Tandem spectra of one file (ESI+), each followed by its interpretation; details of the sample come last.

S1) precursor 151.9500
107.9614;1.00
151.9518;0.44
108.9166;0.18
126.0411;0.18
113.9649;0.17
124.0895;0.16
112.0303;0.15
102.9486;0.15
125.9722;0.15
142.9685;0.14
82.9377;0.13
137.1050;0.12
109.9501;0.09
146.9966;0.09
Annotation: Likely inorganic or metal-containing ion. Confidence 0.65. RT 393 s.

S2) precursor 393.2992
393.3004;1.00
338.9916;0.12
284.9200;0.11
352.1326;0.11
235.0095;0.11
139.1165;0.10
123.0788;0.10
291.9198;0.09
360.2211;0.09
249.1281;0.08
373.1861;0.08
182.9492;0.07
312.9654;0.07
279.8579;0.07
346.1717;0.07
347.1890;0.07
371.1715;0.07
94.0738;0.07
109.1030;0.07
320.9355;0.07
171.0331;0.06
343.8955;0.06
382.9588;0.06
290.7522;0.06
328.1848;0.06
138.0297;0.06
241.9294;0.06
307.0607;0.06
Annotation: Ion formula probably C22H42NaO4+. Another ion of the same compound would help confirm this. RT 394 s.

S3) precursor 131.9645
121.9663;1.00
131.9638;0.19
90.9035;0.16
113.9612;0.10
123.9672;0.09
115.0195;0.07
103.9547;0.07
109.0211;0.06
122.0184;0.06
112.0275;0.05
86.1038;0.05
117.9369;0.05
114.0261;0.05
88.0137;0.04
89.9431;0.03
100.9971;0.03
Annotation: Likely inorganic or metal-containing ion. Confidence 0.80. RT 387 s.

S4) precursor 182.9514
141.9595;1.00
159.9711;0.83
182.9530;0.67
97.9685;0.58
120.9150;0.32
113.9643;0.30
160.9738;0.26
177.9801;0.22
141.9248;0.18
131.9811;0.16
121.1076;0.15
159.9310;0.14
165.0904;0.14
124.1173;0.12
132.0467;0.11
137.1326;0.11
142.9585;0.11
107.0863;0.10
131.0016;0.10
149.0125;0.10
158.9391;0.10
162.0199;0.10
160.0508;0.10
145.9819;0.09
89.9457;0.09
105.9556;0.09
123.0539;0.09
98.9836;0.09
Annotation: Likely inorganic or metal-containing ion. Confidence 0.65. RT 389 s.

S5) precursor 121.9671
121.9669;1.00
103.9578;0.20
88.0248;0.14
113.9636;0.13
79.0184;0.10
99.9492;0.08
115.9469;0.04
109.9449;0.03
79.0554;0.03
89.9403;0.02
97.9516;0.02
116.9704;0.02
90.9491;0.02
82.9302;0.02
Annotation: Likely inorganic or metal-containing ion. Confidence 0.80. RT 395 s.

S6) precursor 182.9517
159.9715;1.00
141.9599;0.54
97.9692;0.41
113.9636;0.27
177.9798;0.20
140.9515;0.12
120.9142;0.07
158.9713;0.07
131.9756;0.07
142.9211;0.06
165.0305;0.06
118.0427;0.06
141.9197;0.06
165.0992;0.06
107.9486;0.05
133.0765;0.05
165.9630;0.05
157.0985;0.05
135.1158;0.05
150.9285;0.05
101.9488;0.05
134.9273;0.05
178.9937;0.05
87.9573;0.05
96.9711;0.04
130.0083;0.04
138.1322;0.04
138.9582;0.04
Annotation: Likely inorganic or metal-containing ion. Confidence 0.80. RT 392 s.

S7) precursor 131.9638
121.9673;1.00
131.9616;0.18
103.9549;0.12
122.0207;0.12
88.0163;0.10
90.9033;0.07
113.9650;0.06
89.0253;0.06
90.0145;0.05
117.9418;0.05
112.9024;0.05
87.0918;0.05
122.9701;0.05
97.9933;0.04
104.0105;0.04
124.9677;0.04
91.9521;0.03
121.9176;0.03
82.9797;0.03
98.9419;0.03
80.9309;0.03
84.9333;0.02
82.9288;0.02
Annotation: Likely inorganic or metal-containing ion. Confidence 0.65. RT 385 s.

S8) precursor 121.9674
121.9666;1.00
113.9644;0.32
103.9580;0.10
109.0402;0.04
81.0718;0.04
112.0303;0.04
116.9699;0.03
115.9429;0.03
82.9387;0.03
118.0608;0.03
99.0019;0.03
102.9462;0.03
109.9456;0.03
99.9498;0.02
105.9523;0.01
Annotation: Likely inorganic or metal-containing ion. A better scan would help confirm this. Confidence 0.78. RT 394 s.

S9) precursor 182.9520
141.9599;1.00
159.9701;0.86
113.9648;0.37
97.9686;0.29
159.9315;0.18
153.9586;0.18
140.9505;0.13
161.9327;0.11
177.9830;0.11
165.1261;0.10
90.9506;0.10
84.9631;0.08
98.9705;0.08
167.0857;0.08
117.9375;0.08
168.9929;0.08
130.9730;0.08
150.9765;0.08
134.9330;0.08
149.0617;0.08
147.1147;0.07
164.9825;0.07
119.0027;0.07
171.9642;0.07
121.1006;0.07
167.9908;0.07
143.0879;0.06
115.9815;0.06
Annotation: Likely inorganic or metal-containing ion. Confidence 0.65. RT 393 s.

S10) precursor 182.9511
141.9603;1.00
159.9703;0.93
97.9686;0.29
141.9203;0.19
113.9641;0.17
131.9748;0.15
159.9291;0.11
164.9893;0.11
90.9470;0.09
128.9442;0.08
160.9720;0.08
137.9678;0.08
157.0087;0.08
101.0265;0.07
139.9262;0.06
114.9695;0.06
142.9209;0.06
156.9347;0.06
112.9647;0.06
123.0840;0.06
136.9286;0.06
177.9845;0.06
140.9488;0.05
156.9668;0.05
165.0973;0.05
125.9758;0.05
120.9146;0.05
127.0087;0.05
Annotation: Likely inorganic or metal-containing ion. Confidence 0.80. RT 388 s.

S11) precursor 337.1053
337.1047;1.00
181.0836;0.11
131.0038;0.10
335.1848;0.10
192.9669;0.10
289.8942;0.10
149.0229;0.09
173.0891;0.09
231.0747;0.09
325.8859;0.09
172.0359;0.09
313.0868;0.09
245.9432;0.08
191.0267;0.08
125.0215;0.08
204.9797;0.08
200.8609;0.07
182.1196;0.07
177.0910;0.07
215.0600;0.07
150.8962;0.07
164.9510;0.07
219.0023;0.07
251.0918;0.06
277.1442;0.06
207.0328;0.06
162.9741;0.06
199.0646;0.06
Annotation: Ion formula probably C18H18NaO5+. RT 390 s.

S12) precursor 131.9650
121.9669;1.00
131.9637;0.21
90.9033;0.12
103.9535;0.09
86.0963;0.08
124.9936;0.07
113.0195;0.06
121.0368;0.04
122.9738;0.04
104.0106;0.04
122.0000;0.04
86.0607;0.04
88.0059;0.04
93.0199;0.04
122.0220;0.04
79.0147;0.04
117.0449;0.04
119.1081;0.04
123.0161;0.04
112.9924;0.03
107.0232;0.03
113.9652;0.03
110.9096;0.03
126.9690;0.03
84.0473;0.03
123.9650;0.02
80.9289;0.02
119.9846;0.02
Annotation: Likely inorganic or metal-containing ion. Confidence 0.80. RT 386 s.

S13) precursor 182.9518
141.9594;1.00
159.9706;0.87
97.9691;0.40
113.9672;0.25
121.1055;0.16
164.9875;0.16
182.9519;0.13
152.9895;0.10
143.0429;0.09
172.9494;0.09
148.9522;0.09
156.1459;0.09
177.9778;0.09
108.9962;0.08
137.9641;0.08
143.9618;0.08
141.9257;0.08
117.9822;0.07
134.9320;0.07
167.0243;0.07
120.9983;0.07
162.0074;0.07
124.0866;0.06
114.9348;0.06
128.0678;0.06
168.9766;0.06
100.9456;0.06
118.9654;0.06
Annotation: Likely inorganic or metal-containing ion. Confidence 0.80. RT 391 s.

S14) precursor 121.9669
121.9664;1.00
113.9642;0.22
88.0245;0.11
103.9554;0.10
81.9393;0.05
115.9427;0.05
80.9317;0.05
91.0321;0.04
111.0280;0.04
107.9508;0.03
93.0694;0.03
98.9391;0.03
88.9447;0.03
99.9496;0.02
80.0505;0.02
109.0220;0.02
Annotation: Likely inorganic or metal-containing ion. Confidence 0.80. RT 392 s.

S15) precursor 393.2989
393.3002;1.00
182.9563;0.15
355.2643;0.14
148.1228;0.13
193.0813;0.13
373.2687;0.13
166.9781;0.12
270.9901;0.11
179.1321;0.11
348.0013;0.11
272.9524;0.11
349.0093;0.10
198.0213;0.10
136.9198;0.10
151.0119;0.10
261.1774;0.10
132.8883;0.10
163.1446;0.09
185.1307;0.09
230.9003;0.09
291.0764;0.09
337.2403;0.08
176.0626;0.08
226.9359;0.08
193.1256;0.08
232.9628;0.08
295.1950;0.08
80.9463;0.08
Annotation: Ion formula probably C22H42NaO4+. Another ion of the same compound would help confirm this. RT 383 s.

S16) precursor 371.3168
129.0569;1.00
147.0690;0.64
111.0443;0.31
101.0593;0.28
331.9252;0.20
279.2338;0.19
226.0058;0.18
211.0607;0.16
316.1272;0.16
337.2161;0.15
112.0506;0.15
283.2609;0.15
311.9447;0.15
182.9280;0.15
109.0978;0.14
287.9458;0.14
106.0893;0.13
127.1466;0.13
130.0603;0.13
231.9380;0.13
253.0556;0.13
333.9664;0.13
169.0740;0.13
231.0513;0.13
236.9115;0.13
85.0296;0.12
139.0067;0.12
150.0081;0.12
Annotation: Ion formula C22H43O4+; adduct and structure open. A better scan would help confirm this. Some main peaks are unassigned, so the spectrum may be mixed. RT 392 s.

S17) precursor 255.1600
195.1387;1.00 C12H19O2+ loss of C2H4O2
196.1439;0.14
109.1019;0.14 C8H13+
149.1347;0.12
167.1424;0.10
135.0808;0.07 C9H11O+
139.0799;0.06
237.1476;0.06
83.0866;0.06 C6H11+
95.0855;0.06 C7H11+
153.0851;0.06
137.0919;0.05
151.1465;0.05
133.1001;0.05
238.1060;0.04
149.0976;0.03
152.1552;0.03
119.0851;0.03
178.9325;0.03
181.0881;0.03
205.0218;0.03
109.0664;0.03
173.1360;0.03
213.0055;0.03
123.1170;0.03
235.8166;0.03
137.1343;0.03
190.0382;0.03
Annotation: C14H23O4+; most likely C14H22O4 as [M+H]+. No structure assigned. A better scan would help confirm this. Confidence 0.75. RT 384 s.

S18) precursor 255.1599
195.1392;1.00 C12H19O2+ loss of C2H4O2
255.1589;0.81 precursor
131.0023;0.22
163.1267;0.12
178.9396;0.10
221.0338;0.10
152.1552;0.10
173.0019;0.10
122.0911;0.09
96.0899;0.09
137.0939;0.09
196.1451;0.08
215.9991;0.08
222.0583;0.08
252.1072;0.08
237.0018;0.08
85.1032;0.08
213.0067;0.08
136.0830;0.08
107.0836;0.07
195.0178;0.07
205.0652;0.07
141.9641;0.07
151.1475;0.07
237.1437;0.07
143.0885;0.07
149.1334;0.07 C11H17+
233.0590;0.07
Annotation: C14H23O4+; most likely C14H22O4 as [M+H]+. No structure assigned. A better scan would help confirm this. Confidence 0.72. RT 386 s.

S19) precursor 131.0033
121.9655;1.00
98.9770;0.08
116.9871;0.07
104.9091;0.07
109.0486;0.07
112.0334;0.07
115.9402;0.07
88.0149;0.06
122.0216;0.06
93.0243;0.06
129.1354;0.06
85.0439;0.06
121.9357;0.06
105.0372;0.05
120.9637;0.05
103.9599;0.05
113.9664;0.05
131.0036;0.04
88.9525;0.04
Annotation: Likely inorganic or metal-containing ion. Confidence 0.80. RT 394 s.

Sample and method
Organism: Mus musculus
Instrument: maXis 4G
Study design: Plasma from portal vein and peripheral blood of germ-free and specific-pathogen-free mice was profiled to see how the gut microbiota shapes circulating metabolites such as bile acids. Each sample was run undiluted and at 10x dilution.
Dose: 10x dilution
Extract: methanol
Setting: specific-pathogen-free
Material: portal vein blood plasma
Title: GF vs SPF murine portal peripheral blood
